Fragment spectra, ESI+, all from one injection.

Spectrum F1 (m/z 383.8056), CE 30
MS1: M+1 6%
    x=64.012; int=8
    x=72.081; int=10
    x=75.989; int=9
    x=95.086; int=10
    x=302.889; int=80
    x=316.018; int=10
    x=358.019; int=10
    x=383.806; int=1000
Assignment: Low-mass fragments fit 95.086 C7H11+, 72.081 C4H10N+. Observed at 648 s.

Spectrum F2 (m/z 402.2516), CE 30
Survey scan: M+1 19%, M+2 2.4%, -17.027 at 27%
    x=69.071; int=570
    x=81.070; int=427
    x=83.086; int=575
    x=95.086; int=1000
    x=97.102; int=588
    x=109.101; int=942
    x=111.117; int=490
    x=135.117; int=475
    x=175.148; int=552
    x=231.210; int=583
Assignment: Low-mass fragments fit 135.117 C10H15+, 111.117 C8H15+, 109.101 C8H13+, 97.102 C7H13+, 95.086 C7H11+, 83.086 C6H11+, 81.070 C6H9+, 69.071 C5H9+. Observed at 650 s.

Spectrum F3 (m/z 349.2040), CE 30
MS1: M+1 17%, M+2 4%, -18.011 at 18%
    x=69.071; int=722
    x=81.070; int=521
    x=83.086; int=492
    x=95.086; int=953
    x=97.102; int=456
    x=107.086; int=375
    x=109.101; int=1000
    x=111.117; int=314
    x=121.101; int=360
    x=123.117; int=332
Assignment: Tentative formulas, best first: C17H33O5S+ (96% of fragment height). If right, neutral C17H32O5S, [M+H]+. If C17H33O5S+: assigned ions: 123.117 C9H15+, 121.101 C9H13+, 111.117 C8H15+, 109.101 C8H13+, 107.086 C8H11+, 97.102 C7H13+, 95.086 C7H11+, 83.086 C6H11+, 81.070 C6H9+, 69.071 C5H9+. Observed at 651 s.

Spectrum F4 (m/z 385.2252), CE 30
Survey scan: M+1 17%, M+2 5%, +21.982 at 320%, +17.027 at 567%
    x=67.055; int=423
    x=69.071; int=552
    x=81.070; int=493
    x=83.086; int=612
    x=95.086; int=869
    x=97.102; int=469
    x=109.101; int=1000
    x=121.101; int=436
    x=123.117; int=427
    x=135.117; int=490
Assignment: Low-mass fragments fit 123.117 C9H15+, 121.101 C9H13+, 109.101 C8H13+, 97.102 C7H13+, 95.086 C7H11+, 83.086 C6H11+, 81.070 C6H9+, 69.071 C5H9+. Tentative formulas, best first: C17H37O7S+ (86% of fragment height). Observed at 651 s.

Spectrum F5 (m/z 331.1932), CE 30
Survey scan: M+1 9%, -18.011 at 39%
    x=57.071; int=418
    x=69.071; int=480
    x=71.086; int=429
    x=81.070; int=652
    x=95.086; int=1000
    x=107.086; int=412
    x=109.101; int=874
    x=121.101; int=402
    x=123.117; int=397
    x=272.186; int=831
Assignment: Low-mass fragments fit 123.117 C9H15+, 121.101 C9H13+, 109.101 C8H13+, 107.086 C8H11+, 95.086 C7H11+, 81.070 C6H9+, 71.086 C5H11+, 69.071 C5H9+. Observed at 652 s.

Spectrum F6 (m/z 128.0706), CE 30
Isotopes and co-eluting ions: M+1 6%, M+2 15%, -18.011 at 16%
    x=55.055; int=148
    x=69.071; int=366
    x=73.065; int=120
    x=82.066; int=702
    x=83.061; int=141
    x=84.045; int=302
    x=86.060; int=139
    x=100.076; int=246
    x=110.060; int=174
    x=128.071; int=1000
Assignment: Best ion formula, uncertain: C6H10NO2+. Observed at 654 s.
Peak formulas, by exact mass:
- 128.071 precursor
- 110.060 C6H8NO+ (loss of H2O)
- 100.076 C5H10NO+ (loss of CO)
- 86.060 C4H8NO+ (loss of C2H2O)
- 84.045 C4H6NO+ (loss of C2H4O)
- 82.066 C5H8N+ (loss of CH2O2)
- 73.065 C4H9O+ (loss of C2HNO)
- 69.071 C5H9+ (loss of CHNO2)
- 55.055 C4H7+ (loss of C2H3NO2)

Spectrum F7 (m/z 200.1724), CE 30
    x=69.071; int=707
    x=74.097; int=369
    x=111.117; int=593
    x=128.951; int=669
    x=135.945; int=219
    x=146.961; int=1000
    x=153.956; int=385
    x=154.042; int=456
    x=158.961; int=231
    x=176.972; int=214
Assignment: The ion is C12H23O2+. The selected precursor is its M+1 isotope peak. The spectrum may be mixed. Observed at 656 s.

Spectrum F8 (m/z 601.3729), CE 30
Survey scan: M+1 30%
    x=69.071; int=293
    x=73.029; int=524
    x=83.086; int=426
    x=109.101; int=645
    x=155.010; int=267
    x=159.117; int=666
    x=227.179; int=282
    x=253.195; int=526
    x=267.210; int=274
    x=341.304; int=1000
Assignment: Low-mass fragments fit 159.117 C12H15+, 109.101 C8H13+, 83.086 C6H11+, 73.029 C3H5O2+, 69.071 C5H9+. Observed at 658 s.

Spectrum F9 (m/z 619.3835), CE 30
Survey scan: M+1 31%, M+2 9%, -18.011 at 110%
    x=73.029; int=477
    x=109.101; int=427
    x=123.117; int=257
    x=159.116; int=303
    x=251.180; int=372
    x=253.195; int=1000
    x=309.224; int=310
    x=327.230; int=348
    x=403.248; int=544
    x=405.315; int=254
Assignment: Best ion formula, uncertain: C35H55O9+. Observed at 659 s.
Peak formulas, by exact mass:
- 405.315 C29H41O+
- 403.248 C24H35O5+
- 253.195 C19H25+
- 251.180 C19H23+
- 159.116 C12H15+
- 123.117 C9H15+
- 109.101 C8H13+
- 73.029 C3H5O2+

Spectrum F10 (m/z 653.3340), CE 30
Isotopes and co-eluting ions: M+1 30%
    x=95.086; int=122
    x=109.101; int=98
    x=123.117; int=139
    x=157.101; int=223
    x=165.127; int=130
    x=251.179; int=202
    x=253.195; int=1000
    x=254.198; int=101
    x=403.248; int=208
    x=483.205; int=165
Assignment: Low-mass fragments fit 157.101 C12H13+, 123.117 C9H15+, 109.101 C8H13+, 95.086 C7H11+. Tentative formulas, best first: C34H53O10S+ (88% of fragment height). Observed at 660 s.

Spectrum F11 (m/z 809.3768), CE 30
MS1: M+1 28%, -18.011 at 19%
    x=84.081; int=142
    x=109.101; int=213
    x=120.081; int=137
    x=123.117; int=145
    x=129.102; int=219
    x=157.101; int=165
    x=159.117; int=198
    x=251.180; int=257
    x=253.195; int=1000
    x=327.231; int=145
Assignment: Low-mass fragments fit 157.101 C12H13+, 129.102 C6H13N2O+, 123.117 C9H15+, 120.081 C8H10N+, 109.101 C8H13+, 84.081 C5H10N+. Observed at 661 s.

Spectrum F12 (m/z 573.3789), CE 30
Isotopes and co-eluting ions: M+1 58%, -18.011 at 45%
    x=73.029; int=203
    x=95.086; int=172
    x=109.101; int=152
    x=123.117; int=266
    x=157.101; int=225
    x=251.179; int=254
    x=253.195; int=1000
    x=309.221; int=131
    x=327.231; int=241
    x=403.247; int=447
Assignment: Best ion formula, uncertain: C34H53O7+. Observed at 662 s.
Peak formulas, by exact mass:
- 253.195 C19H25+
- 157.101 C12H13+
- 123.117 C9H15+
- 109.101 C8H13+
- 95.086 C7H11+
- 73.029 C3H5O2+

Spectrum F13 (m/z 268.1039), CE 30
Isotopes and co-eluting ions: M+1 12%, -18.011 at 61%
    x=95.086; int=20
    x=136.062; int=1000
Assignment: [M+H]+ of C10H13N5O4; a weak lead is Adenosine, Nc1ncnc2c1ncn2C1OC(CO)C(O)C1O or something close to it. Observed at 664 s.
Candidates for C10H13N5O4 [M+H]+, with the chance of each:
- Adenosine, Nc1ncnc2c1ncn2C1OC(CO)C(O)C1O 0.15
- none of these 0.85
Peak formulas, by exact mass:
- 136.062 C5H6N5+

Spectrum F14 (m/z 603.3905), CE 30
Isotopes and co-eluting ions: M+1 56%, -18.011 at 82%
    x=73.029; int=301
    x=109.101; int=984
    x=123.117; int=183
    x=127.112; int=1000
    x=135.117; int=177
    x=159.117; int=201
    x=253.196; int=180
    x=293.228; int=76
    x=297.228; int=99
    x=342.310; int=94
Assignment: Low-mass fragments fit 159.117 C12H15+, 135.117 C10H15+, 127.112 C8H15O+, 123.117 C9H15+, 109.101 C8H13+, 73.029 C3H5O2+. Observed at 664 s.

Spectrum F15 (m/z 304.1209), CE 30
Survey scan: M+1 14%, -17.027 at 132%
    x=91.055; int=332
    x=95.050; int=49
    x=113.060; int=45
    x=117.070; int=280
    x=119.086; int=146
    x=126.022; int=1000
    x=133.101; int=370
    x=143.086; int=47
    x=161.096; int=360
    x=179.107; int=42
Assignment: A weak lead: FA 11:3;O amide of taurine, C13H21NO5S, [M+H]+. Observed at 664 s.
Peak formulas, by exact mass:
- 179.107 C11H15O2+
- 161.096 C11H13O+
- 143.086 C11H11+
- 133.101 C10H13+
- 126.022 C2H8NO3S+
- 119.086 C9H11+
- 117.070 C9H9+
- 113.060 C6H9O2+
- 95.050 C6H7O+
- 91.055 C7H7+

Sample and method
Organism: Mus musculus
Acquired on: Thermo Q Exactive Orbitrap
Study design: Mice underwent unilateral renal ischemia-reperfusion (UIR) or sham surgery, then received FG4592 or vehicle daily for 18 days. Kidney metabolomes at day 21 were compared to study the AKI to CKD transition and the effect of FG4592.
Method: positive mode
Treatment: sham surgery
Material: kidney
Strain: C57BL/6
Time: day 21 after surgery
Project: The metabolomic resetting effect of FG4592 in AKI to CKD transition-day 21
